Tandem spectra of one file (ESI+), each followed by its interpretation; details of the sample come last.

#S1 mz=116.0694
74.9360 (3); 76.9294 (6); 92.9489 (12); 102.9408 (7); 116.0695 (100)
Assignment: Best ion formula, uncertain: C5H10NO2+. A better scan would help confirm this. tR 13.3 min.

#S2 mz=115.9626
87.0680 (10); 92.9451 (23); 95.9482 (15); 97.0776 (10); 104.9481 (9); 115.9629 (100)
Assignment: Reads as inorganic or metal-containing ion. A better scan would help confirm this. (p = 0.66). tR 13.4 min.

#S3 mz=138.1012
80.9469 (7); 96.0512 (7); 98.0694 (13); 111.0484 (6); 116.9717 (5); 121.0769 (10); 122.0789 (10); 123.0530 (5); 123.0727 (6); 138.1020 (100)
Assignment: Best ion formula, uncertain: C7H12N3+. A better scan would help confirm this. tR 13.7 min.

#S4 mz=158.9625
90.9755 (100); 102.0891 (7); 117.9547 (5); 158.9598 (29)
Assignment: Likely salt cluster ion: C2H2O4Na3+. (p = 0.97). tR 13.9 min.

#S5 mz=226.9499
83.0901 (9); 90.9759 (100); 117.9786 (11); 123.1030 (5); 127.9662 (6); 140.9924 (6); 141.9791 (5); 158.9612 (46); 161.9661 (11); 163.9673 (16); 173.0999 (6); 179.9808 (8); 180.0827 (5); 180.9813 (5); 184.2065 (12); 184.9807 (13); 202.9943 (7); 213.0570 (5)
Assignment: Reads as inorganic or metal-containing ion. A better scan would help confirm this. (p = 0.75). tR 14.4 min.

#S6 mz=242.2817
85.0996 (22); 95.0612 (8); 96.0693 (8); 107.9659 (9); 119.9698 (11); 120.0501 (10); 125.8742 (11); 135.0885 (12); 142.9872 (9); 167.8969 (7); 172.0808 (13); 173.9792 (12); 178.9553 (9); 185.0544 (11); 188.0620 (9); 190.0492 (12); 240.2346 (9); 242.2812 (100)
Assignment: Small ions: 85.0996 C6H13+. No confident formula. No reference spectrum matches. tR 14.5 min.

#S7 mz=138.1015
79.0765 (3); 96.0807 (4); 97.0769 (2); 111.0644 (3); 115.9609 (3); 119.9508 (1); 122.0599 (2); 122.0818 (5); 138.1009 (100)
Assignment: Ion formula C7H12N3+; adduct and structure open. A better scan would help confirm this. tR 14.6 min.

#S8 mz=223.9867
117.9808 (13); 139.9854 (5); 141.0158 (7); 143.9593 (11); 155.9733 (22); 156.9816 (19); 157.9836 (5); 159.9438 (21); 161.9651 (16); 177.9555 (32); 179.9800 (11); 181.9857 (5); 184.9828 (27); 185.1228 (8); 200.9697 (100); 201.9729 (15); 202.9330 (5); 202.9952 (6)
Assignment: Reads as inorganic or metal-containing ion. (p = 0.80). tR 14.6 min.

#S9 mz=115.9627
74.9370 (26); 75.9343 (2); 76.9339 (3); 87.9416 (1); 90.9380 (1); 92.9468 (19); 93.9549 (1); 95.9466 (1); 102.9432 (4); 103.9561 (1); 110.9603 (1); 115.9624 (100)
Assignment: Reads as inorganic or metal-containing ion. A better scan would help confirm this. (p = 0.74). tR 14.7 min.

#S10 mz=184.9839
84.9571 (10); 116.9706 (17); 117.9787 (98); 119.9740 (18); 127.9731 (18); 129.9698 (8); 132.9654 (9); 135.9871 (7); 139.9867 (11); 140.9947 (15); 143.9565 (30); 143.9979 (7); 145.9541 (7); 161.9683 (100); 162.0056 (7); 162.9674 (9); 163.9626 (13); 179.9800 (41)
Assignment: Reads as inorganic or metal-containing ion. (p = 0.80). tR 14.7 min.

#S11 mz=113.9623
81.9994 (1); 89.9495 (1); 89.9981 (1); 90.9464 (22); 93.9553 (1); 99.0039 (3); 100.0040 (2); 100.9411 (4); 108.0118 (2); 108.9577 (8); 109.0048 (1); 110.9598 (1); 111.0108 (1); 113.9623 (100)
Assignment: Reads as inorganic or metal-containing ion. (p = 0.80). tR 14.7 min.

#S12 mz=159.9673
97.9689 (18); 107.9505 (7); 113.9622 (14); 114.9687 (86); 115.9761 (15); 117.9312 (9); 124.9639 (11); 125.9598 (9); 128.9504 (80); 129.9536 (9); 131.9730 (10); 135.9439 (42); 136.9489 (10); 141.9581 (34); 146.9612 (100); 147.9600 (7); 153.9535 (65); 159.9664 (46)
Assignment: Reads as inorganic or metal-containing ion. (p = 0.80). tR 14.8 min.

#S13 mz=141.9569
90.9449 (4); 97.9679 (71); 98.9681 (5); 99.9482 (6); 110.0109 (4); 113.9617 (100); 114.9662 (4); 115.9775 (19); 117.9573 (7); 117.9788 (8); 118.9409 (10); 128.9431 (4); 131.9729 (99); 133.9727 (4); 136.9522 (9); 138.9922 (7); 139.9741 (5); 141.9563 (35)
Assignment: Reads as inorganic or metal-containing ion. (p = 0.80). tR 14.9 min.

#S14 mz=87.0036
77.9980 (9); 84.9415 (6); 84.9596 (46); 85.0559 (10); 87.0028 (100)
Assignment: Reads as inorganic or metal-containing ion. A better scan would help confirm this. (p = 0.78). tR 15.0 min.

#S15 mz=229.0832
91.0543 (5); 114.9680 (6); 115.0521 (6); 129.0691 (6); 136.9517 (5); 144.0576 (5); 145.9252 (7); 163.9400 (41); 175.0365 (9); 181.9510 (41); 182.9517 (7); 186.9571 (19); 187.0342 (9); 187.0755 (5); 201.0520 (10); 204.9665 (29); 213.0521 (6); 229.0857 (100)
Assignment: Precursor loses C2H4 to 201.0520. Small ions: 91.0543 C7H7+. No confident formula. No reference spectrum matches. tR 15.0 min.

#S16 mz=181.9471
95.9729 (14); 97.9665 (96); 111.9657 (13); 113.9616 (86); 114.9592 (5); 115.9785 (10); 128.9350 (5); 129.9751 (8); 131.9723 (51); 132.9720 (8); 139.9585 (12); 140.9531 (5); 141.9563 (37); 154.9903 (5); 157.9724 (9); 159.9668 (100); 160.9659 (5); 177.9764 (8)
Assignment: Reads as inorganic or metal-containing ion. (p = 0.80). tR 15.0 min.

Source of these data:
Source: Citrus sinensis
Acquired on: maXis 4G
Preparation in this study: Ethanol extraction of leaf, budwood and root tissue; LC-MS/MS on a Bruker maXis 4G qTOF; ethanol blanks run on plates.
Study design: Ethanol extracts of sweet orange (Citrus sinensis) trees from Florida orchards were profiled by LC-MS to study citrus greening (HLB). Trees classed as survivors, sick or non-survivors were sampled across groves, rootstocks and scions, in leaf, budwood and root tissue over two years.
Disease rating: 2
Extract: ethanol
Strain: Parson Brown scion
Genotype: rootstock Sour Orange
Material: Budwood
Setting: orchard grove
Data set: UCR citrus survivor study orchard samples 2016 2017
Tags: citrus, HLB, greening, leaf, orange, orchard
